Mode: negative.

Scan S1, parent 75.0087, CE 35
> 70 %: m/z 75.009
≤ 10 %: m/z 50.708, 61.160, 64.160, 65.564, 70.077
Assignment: Ion formula C2H3O3-; adduct and structure open. A better scan would help confirm this. RT = 119 s

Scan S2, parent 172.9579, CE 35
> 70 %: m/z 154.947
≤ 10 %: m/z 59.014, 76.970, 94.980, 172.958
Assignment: Reads as inorganic or metal-containing ion. Confidence 0.80. RT = 131 s

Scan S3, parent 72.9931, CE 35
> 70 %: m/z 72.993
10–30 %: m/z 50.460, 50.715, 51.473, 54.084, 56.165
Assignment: Ion formula C2HO3-; adduct and structure open. A better scan would help confirm this. RT = 110 s

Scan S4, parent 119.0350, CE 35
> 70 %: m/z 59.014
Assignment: Ion formula C4H7O4-; adduct and structure open. Confidence 1.00. The spectrum may be mixed. RT = 117 s.
Peak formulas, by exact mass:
  m/z 59.014 C2H3O2- loss of C2H4O2

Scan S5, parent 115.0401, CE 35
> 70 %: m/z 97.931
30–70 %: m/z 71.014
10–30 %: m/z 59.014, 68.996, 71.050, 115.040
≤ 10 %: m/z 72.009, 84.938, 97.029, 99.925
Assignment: Ion formula C5H7O3-; adduct and structure open. The spectrum may be mixed. RT = 114 s

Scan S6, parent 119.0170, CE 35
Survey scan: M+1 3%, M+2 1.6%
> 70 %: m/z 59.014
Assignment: C4H7O2S-; most likely C4H8O2S as [M-H]-. No structure assigned. Confidence 0.89. RT = 122 s.
Structure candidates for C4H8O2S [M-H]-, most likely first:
  0.21 3-(Methylthio)propionic acid, CSCCC(=O)O
  0.03 2-sulfanylethyl acetate, CC(=O)OCCS
  0.76 other
Peak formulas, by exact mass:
  m/z 59.014 C2H3O2- loss of C2H4S

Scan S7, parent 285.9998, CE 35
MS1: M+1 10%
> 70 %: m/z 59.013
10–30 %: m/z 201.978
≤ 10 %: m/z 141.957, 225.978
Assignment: Small ions: 59.013 C2H3O2-. Formula candidates: C5H10N3O7P2- (score 0.08, explains 70%). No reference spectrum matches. RT = 116 s

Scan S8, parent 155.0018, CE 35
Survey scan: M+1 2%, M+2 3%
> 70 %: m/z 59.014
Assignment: Best ion formula, uncertain: C3H7O5S-. The call may need more than this one scan. Confidence 0.84. RT = 116 s.
Structure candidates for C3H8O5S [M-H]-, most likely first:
  0.45 LLQ, O=S(=O)(O)CC(O)CO
  0.03 2,2-dihydroxypropane-1-sulfonic acid, CC(O)(O)CS(=O)(=O)O
  0.52 other
Peak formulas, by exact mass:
  m/z 59.014 C2H3O2- loss of CH4O3S

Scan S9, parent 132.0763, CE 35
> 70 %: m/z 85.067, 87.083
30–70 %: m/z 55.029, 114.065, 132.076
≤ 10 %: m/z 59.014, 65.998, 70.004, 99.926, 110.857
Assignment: Precursor loses H2O to 114.065. Small ions: 59.014 C2H3O2-. No formula scored well. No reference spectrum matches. RT = 111 s

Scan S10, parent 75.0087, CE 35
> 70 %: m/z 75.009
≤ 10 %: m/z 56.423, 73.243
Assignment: Ion formula C2H3O3-; adduct and structure open. A better scan would help confirm this. RT = 124 s

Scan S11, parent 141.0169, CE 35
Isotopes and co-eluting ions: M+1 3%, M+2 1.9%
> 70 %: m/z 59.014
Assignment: C4H6NaO4-; most likely C4H8O4 as [M+Na-2H]-. No structure assigned. Another ion of the same compound would help confirm this. Confidence 0.83. RT = 123 s.
Peak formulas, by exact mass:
  m/z 59.014 C2H3O2- loss of C2H3NaO2

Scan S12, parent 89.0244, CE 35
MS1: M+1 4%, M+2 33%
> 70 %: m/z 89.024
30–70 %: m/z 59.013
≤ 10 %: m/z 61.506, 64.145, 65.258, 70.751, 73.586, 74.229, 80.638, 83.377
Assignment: Ion formula C3H5O3-; adduct and structure open. A better scan would help confirm this. RT = 123 s

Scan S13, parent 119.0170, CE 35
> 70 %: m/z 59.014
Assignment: C4H7O2S-; most likely C4H8O2S as [M-H]-. No structure assigned. Confidence 0.89. The spectrum may be mixed. RT = 127 s.
Structure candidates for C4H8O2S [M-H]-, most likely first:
  0.21 3-(Methylthio)propionic acid, CSCCC(=O)O
  0.03 2-sulfanylethyl acetate, CC(=O)OCCS
  0.76 other
Peak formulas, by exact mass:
  m/z 59.014 C2H3O2- loss of C2H4S

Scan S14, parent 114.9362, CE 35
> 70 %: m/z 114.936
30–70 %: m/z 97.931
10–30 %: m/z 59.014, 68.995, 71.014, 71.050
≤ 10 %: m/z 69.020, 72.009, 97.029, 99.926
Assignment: No formula scored well. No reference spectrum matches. The spectrum may be mixed. RT = 131 s

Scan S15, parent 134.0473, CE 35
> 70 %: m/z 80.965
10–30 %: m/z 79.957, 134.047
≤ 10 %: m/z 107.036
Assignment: Ion formula C5H4N5-; adduct and structure open. A better scan would help confirm this. Much of the strong signal is not assigned to this ion. The spectrum may be mixed. RT = 111 s

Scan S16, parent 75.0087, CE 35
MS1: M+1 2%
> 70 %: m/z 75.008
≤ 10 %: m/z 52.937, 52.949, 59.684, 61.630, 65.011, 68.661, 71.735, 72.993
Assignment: C2H3O3-; most likely C2H4O3 as [M-H]-. No structure assigned. RT = 114 s

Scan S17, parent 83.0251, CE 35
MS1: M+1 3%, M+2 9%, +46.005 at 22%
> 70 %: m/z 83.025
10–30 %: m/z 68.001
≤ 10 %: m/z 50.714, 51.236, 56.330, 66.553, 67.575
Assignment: C3H3N2O-; most likely C3H4N2O as [M-H]-. No structure assigned. A better scan would help confirm this. Confidence 0.83. RT = 131 s.
Structure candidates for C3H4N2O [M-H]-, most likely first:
  0.10 1,3-Dihydroimidazol-2-one, O=c1[nH]cc[nH]1
  0.90 other
Peak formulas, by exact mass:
  m/z 68.001 C2N2O-•
  m/z 83.025 precursor

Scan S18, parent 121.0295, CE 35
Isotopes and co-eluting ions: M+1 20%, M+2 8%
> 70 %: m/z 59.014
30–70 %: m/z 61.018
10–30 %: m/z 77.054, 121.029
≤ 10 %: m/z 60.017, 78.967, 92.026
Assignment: C7H5O2-; most likely C7H6O2 as [M-H]-. No structure assigned. RT = 123 s

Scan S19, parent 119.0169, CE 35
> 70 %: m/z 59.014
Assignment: C4H7O2S-; most likely C4H8O2S as [M-H]-. No structure assigned. Confidence 0.89. The spectrum may be mixed. RT = 113 s.
Structure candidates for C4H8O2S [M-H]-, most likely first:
  0.21 3-(Methylthio)propionic acid, CSCCC(=O)O
  0.03 2-sulfanylethyl acetate, CC(=O)OCCS
  0.76 other
Peak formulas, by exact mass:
  m/z 59.014 C2H3O2- loss of C2H4S

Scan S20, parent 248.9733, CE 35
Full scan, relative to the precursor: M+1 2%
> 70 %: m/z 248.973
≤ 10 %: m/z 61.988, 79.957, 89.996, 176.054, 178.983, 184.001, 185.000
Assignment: Reads as inorganic or metal-containing ion. A better scan would help confirm this. Confidence 0.78. RT = 130 s

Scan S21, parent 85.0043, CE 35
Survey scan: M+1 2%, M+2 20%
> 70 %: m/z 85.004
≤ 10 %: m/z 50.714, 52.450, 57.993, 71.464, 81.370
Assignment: C2HN2O2-; most likely C2H2N2O2 as [M-H]-. No structure assigned. A better scan would help confirm this. Confidence 0.92. RT = 125 s.
Structure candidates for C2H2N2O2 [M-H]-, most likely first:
  0.43 1-cyano-N-hydroxyformamide, N#CC(=O)NO
  0.10 Furoxan, [O-][n+]1ccno1
  0.47 other
Peak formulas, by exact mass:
  m/z 57.993 CNO2- loss of HCN
  m/z 85.004 precursor

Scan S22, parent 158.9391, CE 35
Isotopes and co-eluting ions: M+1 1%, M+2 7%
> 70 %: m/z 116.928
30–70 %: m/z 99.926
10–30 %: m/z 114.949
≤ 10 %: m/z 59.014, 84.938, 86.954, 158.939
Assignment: Reads as inorganic or metal-containing ion. Confidence 0.80. RT = 123 s

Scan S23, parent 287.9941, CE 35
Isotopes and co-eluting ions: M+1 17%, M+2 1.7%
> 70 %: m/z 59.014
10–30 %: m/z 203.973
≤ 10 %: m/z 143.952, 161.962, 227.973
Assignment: Small ions: 59.014 C2H3O2-. Formula candidates: C8H8N3O5P2- (score 0.32, explains 96%). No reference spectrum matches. RT = 115 s

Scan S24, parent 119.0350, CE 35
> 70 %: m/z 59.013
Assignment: Ion formula C4H7O4-; adduct and structure open. Confidence 1.00. The spectrum may be mixed. RT = 127 s.
Peak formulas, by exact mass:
  m/z 59.013 C2H3O2- loss of C2H4O2

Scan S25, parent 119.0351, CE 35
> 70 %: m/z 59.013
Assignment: Ion formula C4H7O4-; adduct and structure open. Confidence 1.00. The spectrum may be mixed. RT = 122 s.
Peak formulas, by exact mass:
  m/z 59.013 C2H3O2- loss of C2H4O2

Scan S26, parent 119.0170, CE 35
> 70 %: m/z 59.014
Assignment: C4H7O2S-; most likely C4H8O2S as [M-H]-. No structure assigned. Confidence 0.89. The spectrum may be mixed. RT = 118 s.
Structure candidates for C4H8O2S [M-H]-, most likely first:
  0.21 3-(Methylthio)propionic acid, CSCCC(=O)O
  0.03 2-sulfanylethyl acetate, CC(=O)OCCS
  0.76 other
Peak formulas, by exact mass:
  m/z 59.014 C2H3O2- loss of C2H4S

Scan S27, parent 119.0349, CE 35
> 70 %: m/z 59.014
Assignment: Ion formula C4H7O4-; adduct and structure open. Confidence 1.00. The spectrum may be mixed. RT = 112 s.
Peak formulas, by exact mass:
  m/z 59.014 C2H3O2- loss of C2H4O2

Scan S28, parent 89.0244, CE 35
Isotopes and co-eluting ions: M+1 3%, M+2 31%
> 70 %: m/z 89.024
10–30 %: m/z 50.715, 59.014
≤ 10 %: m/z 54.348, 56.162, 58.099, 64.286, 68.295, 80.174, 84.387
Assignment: Ion formula C3H5O3-; adduct and structure open. A better scan would help confirm this. RT = 128 s

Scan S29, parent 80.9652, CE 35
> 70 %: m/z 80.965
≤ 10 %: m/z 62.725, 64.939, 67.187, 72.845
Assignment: Ion formula HO3S-; adduct and structure open. Possibly formed in the source. RT = 112 s

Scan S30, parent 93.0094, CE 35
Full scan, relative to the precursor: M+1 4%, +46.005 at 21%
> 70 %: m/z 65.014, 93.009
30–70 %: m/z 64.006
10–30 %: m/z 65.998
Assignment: [M-H]- of C4H2N2O; best candidate, uncertain: 2-(hydroxymethylidene)propanedinitrile, N#CC(C#N)=CO. Confidence 0.52. RT = 115 s.
Structure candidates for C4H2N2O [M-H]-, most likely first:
  0.52 2-(hydroxymethylidene)propanedinitrile, N#CC(C#N)=CO
  0.48 other
Peak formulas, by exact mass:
  m/z 64.006 C3N2-•
  m/z 65.014 C3HN2- loss of CO
  m/z 65.998 C3NO- loss of HCN
  m/z 93.009 precursor

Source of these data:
Species: Homo sapiens
Acquired on: Thermo Orbitrap Fusion Lumos Tribrid
Sample: material: pre-infusion CD19 CAR-T cells; clinical group: leukemia; method: HILIC negative mode; sample source: CAR-T cells; outcome: Short term responders
Data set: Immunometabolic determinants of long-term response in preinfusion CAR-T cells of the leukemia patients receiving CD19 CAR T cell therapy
